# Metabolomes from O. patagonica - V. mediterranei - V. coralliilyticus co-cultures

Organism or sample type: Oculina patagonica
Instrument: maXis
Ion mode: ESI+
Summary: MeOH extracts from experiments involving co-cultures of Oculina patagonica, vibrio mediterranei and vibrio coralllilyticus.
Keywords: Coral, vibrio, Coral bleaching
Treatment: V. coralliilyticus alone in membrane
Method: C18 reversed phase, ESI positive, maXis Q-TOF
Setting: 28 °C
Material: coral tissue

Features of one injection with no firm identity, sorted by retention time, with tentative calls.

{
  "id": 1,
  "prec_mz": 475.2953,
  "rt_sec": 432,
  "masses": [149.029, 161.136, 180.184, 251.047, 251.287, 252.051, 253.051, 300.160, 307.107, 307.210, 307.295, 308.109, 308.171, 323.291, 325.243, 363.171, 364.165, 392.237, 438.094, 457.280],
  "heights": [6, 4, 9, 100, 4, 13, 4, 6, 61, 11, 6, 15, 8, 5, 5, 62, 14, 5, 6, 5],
  "annotation": ["", "", "", "C12H12O4P+", "", "", "", "", "C16H20O4P+", "", "", "", "", "", "", "C20H28O4P+", "", "", "", ""]
}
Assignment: Likely formula C28H43O4P ([M+H]+, ion C28H44O4P+). Class: Organic phosphoric acids and derivatives. Estimated probability 0.85.
Candidates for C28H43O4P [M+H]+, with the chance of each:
  30% bis(2,4-ditert-butylphenyl) hydrogen phosphate, CC(C)(C)c1ccc(OP(=O)(O)Oc2ccc(C(C)(C)C)cc2C(C)(C)C)c(C(C)(C)C)c1
  7% bis(2,6-ditert-butylphenyl) hydrogen phosphate, CC(C)(C)c1cccc(C(C)(C)C)c1OP(=O)(O)Oc1c(C(C)(C)C)cccc1C(C)(C)C
  4% CC(C)(C)CC(C)(C)c1ccc(OP(=O)(O)Oc2ccc(C(C)(C)CC(C)(C)C)cc2)cc1
  3% bis(3,5-ditert-butylphenyl) hydrogen phosphate, CC(C)(C)c1cc(OP(=O)(O)Oc2cc(C(C)(C)C)cc(C(C)(C)C)c2)cc(C(C)(C)C)c1
  56% none of these

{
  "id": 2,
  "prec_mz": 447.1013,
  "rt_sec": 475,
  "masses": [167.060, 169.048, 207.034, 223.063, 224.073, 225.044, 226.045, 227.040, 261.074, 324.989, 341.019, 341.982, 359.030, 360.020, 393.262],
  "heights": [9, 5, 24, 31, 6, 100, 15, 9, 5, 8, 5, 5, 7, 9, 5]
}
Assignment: Reads as siloxane background ion. Estimated probability 0.95.

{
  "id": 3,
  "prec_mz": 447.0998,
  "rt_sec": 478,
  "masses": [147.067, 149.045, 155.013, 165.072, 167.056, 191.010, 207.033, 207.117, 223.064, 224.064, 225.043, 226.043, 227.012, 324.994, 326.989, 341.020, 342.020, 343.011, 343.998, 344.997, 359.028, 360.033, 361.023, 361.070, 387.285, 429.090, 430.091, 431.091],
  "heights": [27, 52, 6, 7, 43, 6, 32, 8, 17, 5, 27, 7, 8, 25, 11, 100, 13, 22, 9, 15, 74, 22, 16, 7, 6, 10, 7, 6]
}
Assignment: Reads as siloxane background ion. Estimated probability 0.95.

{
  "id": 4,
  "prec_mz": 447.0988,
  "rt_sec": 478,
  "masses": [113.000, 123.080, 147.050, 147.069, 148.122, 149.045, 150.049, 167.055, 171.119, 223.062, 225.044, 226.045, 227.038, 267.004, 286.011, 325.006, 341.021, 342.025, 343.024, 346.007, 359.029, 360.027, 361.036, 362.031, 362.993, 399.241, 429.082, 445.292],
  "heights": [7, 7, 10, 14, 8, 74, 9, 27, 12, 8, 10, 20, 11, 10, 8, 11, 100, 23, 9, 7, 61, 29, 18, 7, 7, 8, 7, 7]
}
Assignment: Reads as siloxane background ion. This scan alone may not settle the call. Estimated probability 0.93.

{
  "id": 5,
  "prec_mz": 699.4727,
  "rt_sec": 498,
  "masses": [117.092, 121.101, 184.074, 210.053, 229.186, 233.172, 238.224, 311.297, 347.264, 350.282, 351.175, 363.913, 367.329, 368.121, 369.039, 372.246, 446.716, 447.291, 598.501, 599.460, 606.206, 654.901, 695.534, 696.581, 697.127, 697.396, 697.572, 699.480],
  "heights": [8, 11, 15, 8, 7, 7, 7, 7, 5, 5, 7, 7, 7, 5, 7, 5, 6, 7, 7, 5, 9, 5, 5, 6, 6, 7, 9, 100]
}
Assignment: By mass alone: 121.101 C9H13+, 117.092 C6H13O2+. No confident formula. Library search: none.

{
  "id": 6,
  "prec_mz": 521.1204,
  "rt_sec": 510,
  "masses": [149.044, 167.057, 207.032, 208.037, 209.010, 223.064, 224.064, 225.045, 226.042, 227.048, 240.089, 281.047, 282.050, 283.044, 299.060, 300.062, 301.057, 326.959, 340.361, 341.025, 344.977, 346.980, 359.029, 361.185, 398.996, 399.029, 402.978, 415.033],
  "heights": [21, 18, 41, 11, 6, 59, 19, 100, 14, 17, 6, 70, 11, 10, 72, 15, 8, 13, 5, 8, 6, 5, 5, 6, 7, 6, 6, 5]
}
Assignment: Reads as siloxane background ion. Estimated probability 0.95.

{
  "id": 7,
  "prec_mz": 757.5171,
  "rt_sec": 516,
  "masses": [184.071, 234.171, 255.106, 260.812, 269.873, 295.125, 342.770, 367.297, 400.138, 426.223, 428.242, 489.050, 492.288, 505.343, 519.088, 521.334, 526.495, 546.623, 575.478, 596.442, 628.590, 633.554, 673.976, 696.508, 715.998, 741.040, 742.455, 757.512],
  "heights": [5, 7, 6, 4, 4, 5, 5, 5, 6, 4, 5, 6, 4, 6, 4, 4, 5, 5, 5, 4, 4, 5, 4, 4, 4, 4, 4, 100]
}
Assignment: Ion formula probably C40H74N2O9P+. This scan alone may not settle the call.

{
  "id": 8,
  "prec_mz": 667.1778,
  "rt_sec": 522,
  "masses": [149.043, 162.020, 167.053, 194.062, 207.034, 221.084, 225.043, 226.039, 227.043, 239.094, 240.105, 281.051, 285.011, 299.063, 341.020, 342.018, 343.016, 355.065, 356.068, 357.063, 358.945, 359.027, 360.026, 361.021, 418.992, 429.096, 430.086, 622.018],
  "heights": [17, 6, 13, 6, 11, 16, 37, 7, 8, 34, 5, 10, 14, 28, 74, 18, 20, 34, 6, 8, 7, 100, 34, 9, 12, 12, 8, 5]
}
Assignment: Reads as siloxane background ion. Estimated probability 0.95.

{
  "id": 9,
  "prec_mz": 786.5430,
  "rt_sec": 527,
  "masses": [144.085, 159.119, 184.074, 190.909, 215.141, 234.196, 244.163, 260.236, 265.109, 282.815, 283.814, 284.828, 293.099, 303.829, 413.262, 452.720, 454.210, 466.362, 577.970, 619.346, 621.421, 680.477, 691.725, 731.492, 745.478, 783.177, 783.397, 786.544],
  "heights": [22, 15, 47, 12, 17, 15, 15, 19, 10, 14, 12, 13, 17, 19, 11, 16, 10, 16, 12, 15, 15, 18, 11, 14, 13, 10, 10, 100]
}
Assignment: Ion formula probably C44H78NNaO7P+. This ion alone may not settle the call.

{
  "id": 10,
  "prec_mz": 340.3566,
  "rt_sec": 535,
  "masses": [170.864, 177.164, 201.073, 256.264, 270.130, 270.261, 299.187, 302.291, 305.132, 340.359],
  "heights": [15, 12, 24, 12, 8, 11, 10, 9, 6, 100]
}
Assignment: Ion formula probably C22H46NO+. This scan alone may not settle the call.

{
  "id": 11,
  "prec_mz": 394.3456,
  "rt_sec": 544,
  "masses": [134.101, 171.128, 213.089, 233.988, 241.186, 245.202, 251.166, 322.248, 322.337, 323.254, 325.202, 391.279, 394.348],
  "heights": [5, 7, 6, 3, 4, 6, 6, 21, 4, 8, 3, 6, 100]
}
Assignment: Ion formula probably C28H44N+.

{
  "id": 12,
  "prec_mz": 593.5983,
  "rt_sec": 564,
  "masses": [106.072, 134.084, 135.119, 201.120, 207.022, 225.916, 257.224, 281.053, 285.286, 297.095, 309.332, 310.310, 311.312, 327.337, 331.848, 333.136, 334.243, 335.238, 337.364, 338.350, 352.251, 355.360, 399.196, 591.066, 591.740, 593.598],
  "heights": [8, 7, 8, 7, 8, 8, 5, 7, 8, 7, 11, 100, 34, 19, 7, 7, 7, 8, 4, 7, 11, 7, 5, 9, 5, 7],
  "annotation": ["", "", "", "", "", "", "C14H29N2O2+", "", "", "", "", "C20H40NO+", "", "C20H43N2O+", "", "", "", "", "", "", "", "C23H47O2+", "", "", "", "precursor"]
}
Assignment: Likely formula C38H76N2O2 ([M+H]+, ion C38H77N2O2+). Class: Fatty Acyls. Estimated probability 0.82.
Candidates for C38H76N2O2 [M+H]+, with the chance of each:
  43% CCCCCCCCCCCCCCCCCC(=O)NCCNC(=O)CCCCCCCCCCCCCCCCC
  8% CC(C)CCCCCCCCCCCCCCC(=O)NCCNC(=O)CCCCCCCCCCCCCCC(C)C
  49% none of these

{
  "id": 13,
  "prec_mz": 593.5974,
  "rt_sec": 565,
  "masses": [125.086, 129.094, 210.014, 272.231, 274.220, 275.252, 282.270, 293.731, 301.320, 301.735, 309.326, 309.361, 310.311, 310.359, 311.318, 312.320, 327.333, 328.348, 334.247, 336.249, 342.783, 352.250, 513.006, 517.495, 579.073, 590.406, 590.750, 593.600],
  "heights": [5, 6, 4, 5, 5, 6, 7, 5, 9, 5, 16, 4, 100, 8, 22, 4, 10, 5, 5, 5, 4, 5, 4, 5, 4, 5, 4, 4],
  "annotation": ["", "", "", "", "", "", "", "", "C18H41N2O+", "", "C20H41N2+", "", "C20H40NO+", "", "", "", "", "", "", "", "", "", "", "", "", "", "", "precursor"]
}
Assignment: Likely formula C38H76N2O2 ([M+H]+, ion C38H77N2O2+). Estimated probability 0.83.
Candidates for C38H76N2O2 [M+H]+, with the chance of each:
  38% CCCCCCCCCCCCCCCCCC(=O)NCCNC(=O)CCCCCCCCCCCCCCCCC
  9% CC(C)CCCCCCCCCCCCCCC(=O)NCCNC(=O)CCCCCCCCCCCCCCC(C)C
  53% none of these

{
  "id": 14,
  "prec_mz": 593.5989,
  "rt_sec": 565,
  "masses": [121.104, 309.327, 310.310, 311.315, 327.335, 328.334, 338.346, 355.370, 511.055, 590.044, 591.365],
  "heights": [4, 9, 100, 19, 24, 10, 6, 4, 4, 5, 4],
  "annotation": ["", "C20H41N2+", "C20H40NO+", "", "C20H43N2O+", "", "", "C22H47N2O+", "", "", ""]
}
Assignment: Likely formula C38H76N2O2 ([M+H]+, ion C38H77N2O2+). This scan alone may not settle the call. Estimated probability 0.77.
Candidates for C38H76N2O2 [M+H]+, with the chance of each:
  28% CCCCCCCCCCCCCCCCCC(=O)NCCNC(=O)CCCCCCCCCCCCCCCCC
  7% CC(C)CCCCCCCCCCCCCCC(=O)NCCNC(=O)CCCCCCCCCCCCCCC(C)C
  65% none of these

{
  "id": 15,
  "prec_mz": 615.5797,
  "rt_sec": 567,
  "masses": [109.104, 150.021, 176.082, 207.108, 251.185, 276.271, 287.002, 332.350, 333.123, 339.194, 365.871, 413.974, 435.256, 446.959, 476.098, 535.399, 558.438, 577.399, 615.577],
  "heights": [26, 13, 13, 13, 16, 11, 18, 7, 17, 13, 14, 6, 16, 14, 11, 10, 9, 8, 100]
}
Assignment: Ion formula C38H76N2NaO2+; adduct and structure open. This ion alone may not settle the call.

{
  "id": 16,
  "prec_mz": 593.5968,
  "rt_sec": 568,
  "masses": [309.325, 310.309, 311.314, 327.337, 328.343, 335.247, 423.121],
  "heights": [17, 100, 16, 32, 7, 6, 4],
  "annotation": ["C20H41N2+", "C20H40NO+", "", "C20H43N2O+", "", "", ""]
}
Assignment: [M+H]+ of C38H76N2O2; probably CCCCCCCCCCCCCCCCCC(=O)NCCNC(=O)CCCCCCCCCCCCCCCCC or a near isomer. Class: Fatty Acyls. Estimated probability 0.73.
Candidates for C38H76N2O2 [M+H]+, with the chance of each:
  73% CCCCCCCCCCCCCCCCCC(=O)NCCNC(=O)CCCCCCCCCCCCCCCCC
  27% none of these

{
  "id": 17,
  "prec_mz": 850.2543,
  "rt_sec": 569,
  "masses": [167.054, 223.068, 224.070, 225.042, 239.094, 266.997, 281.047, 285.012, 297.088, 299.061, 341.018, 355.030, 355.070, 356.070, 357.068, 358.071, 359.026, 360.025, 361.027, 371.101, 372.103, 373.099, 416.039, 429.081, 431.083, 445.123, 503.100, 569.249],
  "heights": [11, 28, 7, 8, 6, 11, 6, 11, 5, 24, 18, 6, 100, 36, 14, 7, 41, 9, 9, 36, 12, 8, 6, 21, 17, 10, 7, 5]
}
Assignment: Reads as siloxane background ion. Estimated probability 0.95.

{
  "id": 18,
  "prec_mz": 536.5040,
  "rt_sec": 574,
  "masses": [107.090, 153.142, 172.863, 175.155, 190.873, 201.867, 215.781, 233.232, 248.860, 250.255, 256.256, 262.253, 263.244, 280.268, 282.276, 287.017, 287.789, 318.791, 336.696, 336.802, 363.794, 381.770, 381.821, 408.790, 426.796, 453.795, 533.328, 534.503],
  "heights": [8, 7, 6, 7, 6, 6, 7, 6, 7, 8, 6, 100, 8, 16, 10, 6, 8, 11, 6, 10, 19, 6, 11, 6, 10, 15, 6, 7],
  "annotation": ["", "", "", "", "", "", "", "", "", "", "", "C18H32N+", "", "", "", "", "", "", "", "", "", "", "", "", "", "", "", ""]
}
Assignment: Probably Cer 34:2;O2, C34H65NO3, as [M+H]+. Estimated probability 0.75.

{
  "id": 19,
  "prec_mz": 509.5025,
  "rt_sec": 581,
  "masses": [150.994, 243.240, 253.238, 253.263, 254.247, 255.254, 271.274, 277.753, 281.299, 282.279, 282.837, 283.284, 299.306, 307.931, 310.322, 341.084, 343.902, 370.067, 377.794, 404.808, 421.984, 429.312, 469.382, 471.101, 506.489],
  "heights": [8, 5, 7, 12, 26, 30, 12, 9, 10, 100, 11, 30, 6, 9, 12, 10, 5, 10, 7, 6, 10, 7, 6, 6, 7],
  "annotation": ["", "", "", "C16H33N2+", "C16H32NO+", "", "C16H35N2O+", "", "", "C18H36NO+", "", "", "C18H39N2O+", "", "", "", "", "", "", "", "", "", "", "", ""]
}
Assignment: [M+H]+ of C32H64N2O2; probably N-[2-(tetradecanoylamino)ethyl]hexadecanamide, CCCCCCCCCCCCCCCC(=O)NCCNC(=O)CCCCCCCCCCCCC or a near isomer. This scan alone may not settle the call. Estimated probability 0.74.
Candidates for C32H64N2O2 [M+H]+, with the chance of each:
  74% N-[2-(tetradecanoylamino)ethyl]hexadecanamide, CCCCCCCCCCCCCCCC(=O)NCCNC(=O)CCCCCCCCCCCCC
  26% none of these
